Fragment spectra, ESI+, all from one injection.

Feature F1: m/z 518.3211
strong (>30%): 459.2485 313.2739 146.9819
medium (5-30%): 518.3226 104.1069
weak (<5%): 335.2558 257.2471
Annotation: A weak lead: LPC 16:0, C24H50NO7P, [M+Na]+. Eluted at 7.4 min.
Peak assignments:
104.1069 C5H14NO+
146.9819 C2H5NaO4P+
313.2739 C19H37O3+
459.2485 C21H41NaO7P+ (C3H9N lost)
518.3226 C24H50NNaO7P+ (precursor)

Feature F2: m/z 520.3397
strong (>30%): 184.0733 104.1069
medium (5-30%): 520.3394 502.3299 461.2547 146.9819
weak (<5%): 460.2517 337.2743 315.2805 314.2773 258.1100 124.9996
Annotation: C26H51NO7P+; most likely C26H50NO7P as [M+H]+. No structure assigned. Class: Glycerophospholipids. Eluted at 7.4 min.
Peak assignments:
104.1069 C5H14NO+
184.0733 C5H15NO4P+
502.3299 C26H49NO6P+ (H2O lost)
520.3394 C26H51NO7P+ (precursor)

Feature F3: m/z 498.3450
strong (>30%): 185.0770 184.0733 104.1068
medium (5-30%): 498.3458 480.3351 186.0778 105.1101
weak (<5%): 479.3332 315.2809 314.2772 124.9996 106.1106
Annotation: Best ion formula, uncertain: C24H51NO7P+. The selected precursor is its M+2 isotope peak. Eluted at 7.4 min.

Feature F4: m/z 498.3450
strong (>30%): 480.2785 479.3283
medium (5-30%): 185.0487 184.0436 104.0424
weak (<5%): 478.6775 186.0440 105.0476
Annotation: Best ion formula, uncertain: C24H51NO7P+. The selected precursor is its M+2 isotope peak. Eluted at 7.5 min.

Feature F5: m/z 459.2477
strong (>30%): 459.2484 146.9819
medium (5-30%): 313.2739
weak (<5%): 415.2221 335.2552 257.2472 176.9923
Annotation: Tentatively C=COP(=O)(O)OCC(O)COC(=O)CCCCCCCCCCCCCCC or a related isomer (C21H41O7P, [M+Na]+). Class: Glycerophospholipids. Eluted at 7.5 min.
Structure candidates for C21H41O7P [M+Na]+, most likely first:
C=COP(=O)(O)OCC(O)COC(=O)CCCCCCCCCCCCCCC (0.25)
CCCCCCCCCCCCCCCC(=O)OCC(O)COP1(=O)OCCO1 (in silico) (0.10)
not listed (0.65)
Peak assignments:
146.9819 C2H5NaO4P+
313.2739 C19H37O3+ (C2H4NaO4P lost)
415.2221 C19H37NaO6P+ (C2H4O lost)
459.2484 C21H41NaO7P+ (precursor)

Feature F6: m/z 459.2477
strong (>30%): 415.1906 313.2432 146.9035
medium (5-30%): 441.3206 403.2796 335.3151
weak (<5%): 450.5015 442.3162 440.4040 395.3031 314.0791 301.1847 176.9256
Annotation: Best ion formula, uncertain: C21H41NaO7P+. A better scan would help confirm this. Much of the strong signal is not assigned to this ion. Eluted at 7.5 min.

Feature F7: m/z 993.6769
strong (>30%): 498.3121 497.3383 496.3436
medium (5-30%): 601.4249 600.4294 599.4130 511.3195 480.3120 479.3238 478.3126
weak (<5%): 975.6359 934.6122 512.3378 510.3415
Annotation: Best ion formula, uncertain: C48H101N2O14P2+. The selected precursor is its M+2 isotope peak. Eluted at 7.5 min.

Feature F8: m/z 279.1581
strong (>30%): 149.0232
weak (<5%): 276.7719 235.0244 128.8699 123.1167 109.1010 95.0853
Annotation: Tentatively Dibutyl phthalate, CCCCOC(=O)c1ccccc1C(=O)OCCCC or a related isomer (C16H22O4, [M+H]+). Class: Benzene and substituted derivatives. Eluted at 7.6 min.
Structure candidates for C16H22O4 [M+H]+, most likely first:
Dibutyl phthalate, CCCCOC(=O)c1ccccc1C(=O)OCCCC (0.52)
Diisobutyl phthalate, CC(C)COC(=O)c1ccccc1C(=O)OCC(C)C (0.07)
MEHP, CCCCC(CC)COC(=O)c1ccccc1C(=O)O (0.05)
not listed (0.36)
Peak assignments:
149.0232 C8H5O3+ (C8H18O lost)

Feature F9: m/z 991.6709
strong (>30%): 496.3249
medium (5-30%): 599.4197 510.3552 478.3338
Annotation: Composition C48H101N2O14P2+; not identified further. A better scan would help confirm this. Eluted at 7.6 min.
Peak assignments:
510.3552 C25H53NO7P+
599.4197 C30H65O7P2+

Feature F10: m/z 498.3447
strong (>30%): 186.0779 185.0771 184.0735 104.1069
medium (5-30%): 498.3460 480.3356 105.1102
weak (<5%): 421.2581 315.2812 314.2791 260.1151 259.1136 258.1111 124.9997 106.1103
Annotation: Best ion formula, uncertain: C24H51NO7P+. The selected precursor is its M+2 isotope peak. Eluted at 7.6 min.

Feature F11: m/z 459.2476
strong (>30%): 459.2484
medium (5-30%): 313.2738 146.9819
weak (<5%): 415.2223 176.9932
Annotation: Tentatively C=COP(=O)(O)OCC(O)COC(=O)CCCCCCCCCCCCCCC or a related isomer (C21H41O7P, [M+Na]+). Class: Glycerophospholipids. Eluted at 7.6 min.
Structure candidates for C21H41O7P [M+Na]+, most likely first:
C=COP(=O)(O)OCC(O)COC(=O)CCCCCCCCCCCCCCC (0.25)
CCCCCCCCCCCCCCCC(=O)OCC(O)COP1(=O)OCCO1 (in silico) (0.10)
not listed (0.65)
Peak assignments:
146.9819 C2H5NaO4P+
313.2738 C19H37O3+ (C2H4NaO4P lost)
415.2223 C19H37NaO6P+ (C2H4O lost)
459.2484 C21H41NaO7P+ (precursor)

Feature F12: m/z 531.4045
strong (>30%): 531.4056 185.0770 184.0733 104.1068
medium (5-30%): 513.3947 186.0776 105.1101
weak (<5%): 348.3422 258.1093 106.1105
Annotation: Mass differences fit H2O to 513.3947. Low-mass fragments fit 104.1068 C5H14NO+. Eluted at 7.7 min.

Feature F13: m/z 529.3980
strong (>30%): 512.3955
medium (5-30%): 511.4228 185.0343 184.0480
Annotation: Best ion formula, uncertain: C32H53N2O4+. A better scan would help confirm this. Eluted at 7.7 min.
Peak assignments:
184.0480 C7H8N2O4+•
512.3955 C32H52N2O3+•

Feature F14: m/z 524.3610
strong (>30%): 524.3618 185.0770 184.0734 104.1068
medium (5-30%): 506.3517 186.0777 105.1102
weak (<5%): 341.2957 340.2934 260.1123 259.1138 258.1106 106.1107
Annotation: Composition C26H53NO7P+; not identified further. Class: Glycerophospholipids. The selected precursor is its M+2 isotope peak. Eluted at 7.8 min.

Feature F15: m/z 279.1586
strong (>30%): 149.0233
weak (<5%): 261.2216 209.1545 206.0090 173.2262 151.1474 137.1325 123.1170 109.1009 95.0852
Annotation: Tentatively Dibutyl phthalate, CCCCOC(=O)c1ccccc1C(=O)OCCCC or a related isomer (C16H22O4, [M+H]+). Class: Benzene and substituted derivatives. Eluted at 7.8 min.
Structure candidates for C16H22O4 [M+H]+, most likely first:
Dibutyl phthalate, CCCCOC(=O)c1ccccc1C(=O)OCCCC (0.52)
Diisobutyl phthalate, CC(C)COC(=O)c1ccccc1C(=O)OCC(C)C (0.07)
MEHP, CCCCC(CC)COC(=O)c1ccccc1C(=O)O (0.05)
not listed (0.36)
Peak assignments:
95.0852 C7H11+ (C9H12O4 lost)
149.0233 C8H5O3+ (C8H18O lost)

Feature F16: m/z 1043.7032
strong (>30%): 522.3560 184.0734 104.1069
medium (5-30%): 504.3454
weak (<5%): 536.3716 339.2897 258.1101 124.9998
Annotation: Composition C52H105N2O14P2+; not identified further. Class: Glycerophospholipids. Eluted at 7.8 min.
Peak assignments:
104.1069 C5H14NO+
184.0734 C5H15NO4P+

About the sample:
Organism or sample type: Homo sapiens
Instrument: LTQ Velos ETD
This injection: material: blood plasma; clinical group: undiagnosed disease network participant (proband or relative); method: LC-MS/MS lipidomics positive mode
Dataset: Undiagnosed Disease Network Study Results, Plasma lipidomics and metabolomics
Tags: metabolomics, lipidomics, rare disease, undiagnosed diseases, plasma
